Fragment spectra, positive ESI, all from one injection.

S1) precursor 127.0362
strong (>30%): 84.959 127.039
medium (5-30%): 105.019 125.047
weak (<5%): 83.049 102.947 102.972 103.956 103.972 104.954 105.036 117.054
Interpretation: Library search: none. No confident formula. tR 1.6 min.

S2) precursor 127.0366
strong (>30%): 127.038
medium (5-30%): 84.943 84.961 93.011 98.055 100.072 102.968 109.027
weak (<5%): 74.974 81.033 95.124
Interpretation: Best ion formula, uncertain: C6H7O3+. tR 1.7 min.

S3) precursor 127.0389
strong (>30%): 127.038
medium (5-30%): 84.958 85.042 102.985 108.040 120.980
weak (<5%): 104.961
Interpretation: Best ion formula, uncertain: C6H7O3+. The call may need more than this one scan. tR 1.8 min.

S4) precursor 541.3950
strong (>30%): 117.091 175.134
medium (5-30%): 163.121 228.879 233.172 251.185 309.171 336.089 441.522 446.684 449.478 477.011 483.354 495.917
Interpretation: [M+H]+ of C27H56O10, probably PPG (9), CC(O)COC(C)COC(C)COC(C)COC(C)COC(C)COC(C)COC(C)COC(C)CO. (p = 0.83). tR 4.6 min.
Structure candidates for C27H56O10 [M+H]+, most likely first: PPG (9), CC(O)COC(C)COC(C)COC(C)COC(C)COC(C)COC(C)COC(C)COC(C)CO, p=83% | other, p=17%
Peak assignments: 117.091 = C6H13O2+ | 175.134 = C9H19O3+ | 251.185 = C12H27O5+ | 483.354 = C24H51O9+ (C3H6O lost)

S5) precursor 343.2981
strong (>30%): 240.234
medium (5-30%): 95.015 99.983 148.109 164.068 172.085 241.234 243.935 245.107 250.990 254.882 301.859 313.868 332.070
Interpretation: Ion formula C19H39N2O3+; adduct and structure open. A better scan would help confirm this. (p = 0.96). tR 4.7 min.
Peak assignments: 240.234 = C15H30NO+

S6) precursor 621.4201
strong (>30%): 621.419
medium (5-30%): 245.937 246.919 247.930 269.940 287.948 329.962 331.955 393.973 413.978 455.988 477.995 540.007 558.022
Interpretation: Ion formula C30H62NaO11+; adduct and structure open. Another ion of the same compound would help confirm this. tR 4.8 min.

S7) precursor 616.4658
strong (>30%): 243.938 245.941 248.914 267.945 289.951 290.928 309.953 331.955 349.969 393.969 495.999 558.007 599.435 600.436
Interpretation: Ion formula C30H66NO11+; adduct and structure open. A better scan would help confirm this. Some main peaks are unassigned, so the spectrum may be mixed. tR 4.9 min.

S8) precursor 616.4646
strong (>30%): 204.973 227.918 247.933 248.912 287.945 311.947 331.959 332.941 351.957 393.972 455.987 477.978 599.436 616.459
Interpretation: Ion formula C30H66NO11+; adduct and structure open. A better scan would help confirm this. Some main peaks are unassigned, so the spectrum may be mixed. tR 4.9 min.

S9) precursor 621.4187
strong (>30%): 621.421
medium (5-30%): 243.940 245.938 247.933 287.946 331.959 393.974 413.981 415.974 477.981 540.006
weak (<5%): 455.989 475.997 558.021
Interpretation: Ion formula C30H62NaO11+; adduct and structure open. Another ion of the same compound would help confirm this. tR 4.9 min.

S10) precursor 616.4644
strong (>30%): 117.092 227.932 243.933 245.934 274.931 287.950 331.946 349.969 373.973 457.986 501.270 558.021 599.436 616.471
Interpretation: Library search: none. No confident formula. Neutral losses: NH3 to 599.436. tR 4.9 min.

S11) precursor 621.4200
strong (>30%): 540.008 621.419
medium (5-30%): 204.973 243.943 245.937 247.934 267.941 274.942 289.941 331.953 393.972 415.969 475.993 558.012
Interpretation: Ion formula C30H62NaO11+; adduct and structure open. Another ion of the same compound would help confirm this. Some main peaks are unassigned, so the spectrum may be mixed. tR 4.9 min.

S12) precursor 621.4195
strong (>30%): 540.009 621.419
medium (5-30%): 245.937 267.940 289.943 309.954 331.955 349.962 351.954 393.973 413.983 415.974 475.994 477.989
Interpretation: Ion formula C30H62NaO11+; adduct and structure open. Another ion of the same compound would help confirm this. Some main peaks are unassigned, so the spectrum may be mixed. tR 4.9 min.

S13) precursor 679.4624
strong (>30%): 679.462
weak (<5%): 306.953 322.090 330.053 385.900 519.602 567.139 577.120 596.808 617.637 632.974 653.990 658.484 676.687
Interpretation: Best ion formula, uncertain: C33H68NaO12+. Another ion of the same compound would help confirm this. tR 5.1 min.

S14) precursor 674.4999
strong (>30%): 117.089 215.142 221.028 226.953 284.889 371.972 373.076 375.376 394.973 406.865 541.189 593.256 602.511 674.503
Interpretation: Best ion formula, uncertain: C33H72NO12+. A better scan would help confirm this. Some main peaks are unassigned, so the spectrum may be mixed. tR 5.1 min.

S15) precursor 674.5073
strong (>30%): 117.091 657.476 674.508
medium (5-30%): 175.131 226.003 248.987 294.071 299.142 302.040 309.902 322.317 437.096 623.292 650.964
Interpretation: Best ion formula, uncertain: C33H72NO12+. A better scan would help confirm this. tR 5.1 min.

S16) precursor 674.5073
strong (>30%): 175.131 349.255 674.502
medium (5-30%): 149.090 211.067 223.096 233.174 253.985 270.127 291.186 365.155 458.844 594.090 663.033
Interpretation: Best ion formula, uncertain: C33H72NO12+. A better scan would help confirm this. Some main peaks are unassigned, so the spectrum may be mixed. tR 5.2 min.

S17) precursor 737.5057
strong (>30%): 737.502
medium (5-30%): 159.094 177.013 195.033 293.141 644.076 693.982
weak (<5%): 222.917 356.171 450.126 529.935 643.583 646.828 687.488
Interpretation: Best ion formula, uncertain: C36H74NaO13+. Another ion of the same compound would help confirm this. tR 5.4 min.

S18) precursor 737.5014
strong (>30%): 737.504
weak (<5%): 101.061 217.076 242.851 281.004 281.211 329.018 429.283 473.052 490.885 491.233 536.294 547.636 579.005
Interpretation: Ion formula C36H74NaO13+; adduct and structure open. Another ion of the same compound would help confirm this. tR 5.5 min.

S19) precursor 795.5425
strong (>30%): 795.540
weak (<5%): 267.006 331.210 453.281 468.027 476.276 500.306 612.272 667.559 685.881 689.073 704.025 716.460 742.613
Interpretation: Best ion formula, uncertain: C39H80NaO14+. Another ion of the same compound would help confirm this. tR 5.7 min.

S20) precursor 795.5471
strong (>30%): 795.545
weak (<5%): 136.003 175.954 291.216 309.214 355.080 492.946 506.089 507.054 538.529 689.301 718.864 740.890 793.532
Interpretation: Best ion formula, uncertain: C39H80NaO14+. Another ion of the same compound would help confirm this. tR 5.7 min.

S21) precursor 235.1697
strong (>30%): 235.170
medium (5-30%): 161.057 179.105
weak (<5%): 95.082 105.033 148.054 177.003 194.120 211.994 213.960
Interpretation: Best ion formula, uncertain: C15H23O2+. tR 5.7 min.

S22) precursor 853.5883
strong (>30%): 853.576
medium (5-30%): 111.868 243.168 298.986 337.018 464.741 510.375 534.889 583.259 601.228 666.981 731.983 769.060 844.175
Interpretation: Best ion formula, uncertain: C42H86NaO15+. Another ion of the same compound would help confirm this. tR 5.9 min.

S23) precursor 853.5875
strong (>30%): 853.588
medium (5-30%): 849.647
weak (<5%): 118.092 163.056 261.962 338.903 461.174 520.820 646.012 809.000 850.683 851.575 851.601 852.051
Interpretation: Ion formula C42H86NaO15+; adduct and structure open. Another ion of the same compound would help confirm this. tR 5.9 min.

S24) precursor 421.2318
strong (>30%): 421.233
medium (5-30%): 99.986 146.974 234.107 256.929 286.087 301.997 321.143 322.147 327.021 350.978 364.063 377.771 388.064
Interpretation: [M+Na]+ of C18H39O7P, probably Tri(butoxyethyl)phosphate, CCCCOCCOP(=O)(OCCOCCCC)OCCOCCCC. tR 5.9 min.

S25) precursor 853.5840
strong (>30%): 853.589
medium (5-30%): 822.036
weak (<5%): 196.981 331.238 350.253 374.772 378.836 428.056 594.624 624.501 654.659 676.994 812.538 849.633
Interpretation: Ion formula C42H86NaO15+; adduct and structure open. Another ion of the same compound would help confirm this. tR 6.0 min.

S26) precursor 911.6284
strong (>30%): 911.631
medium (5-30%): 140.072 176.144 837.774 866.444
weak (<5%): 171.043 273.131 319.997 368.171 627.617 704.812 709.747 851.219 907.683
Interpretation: Ion formula C45H92NaO16+; adduct and structure open. Another ion of the same compound would help confirm this. tR 6.2 min.

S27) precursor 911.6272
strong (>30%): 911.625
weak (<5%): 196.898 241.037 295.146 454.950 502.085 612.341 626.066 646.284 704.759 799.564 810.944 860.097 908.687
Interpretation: Ion formula C45H92NaO16+; adduct and structure open. Another ion of the same compound would help confirm this. tR 6.2 min.

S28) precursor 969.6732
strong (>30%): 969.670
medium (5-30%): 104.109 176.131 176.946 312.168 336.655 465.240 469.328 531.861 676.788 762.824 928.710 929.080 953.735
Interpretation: Ion formula C48H98NaO17+; adduct and structure open. Another ion of the same compound would help confirm this. tR 6.4 min.

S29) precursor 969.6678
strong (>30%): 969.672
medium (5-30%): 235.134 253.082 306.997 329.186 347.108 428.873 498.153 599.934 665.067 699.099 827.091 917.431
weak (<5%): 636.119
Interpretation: Ion formula C48H98NaO17+; adduct and structure open. Another ion of the same compound would help confirm this. tR 6.4 min.

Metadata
MS platform: impact
Run type: blank
Method: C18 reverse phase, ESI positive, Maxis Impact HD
Project: Malawi Legume Study
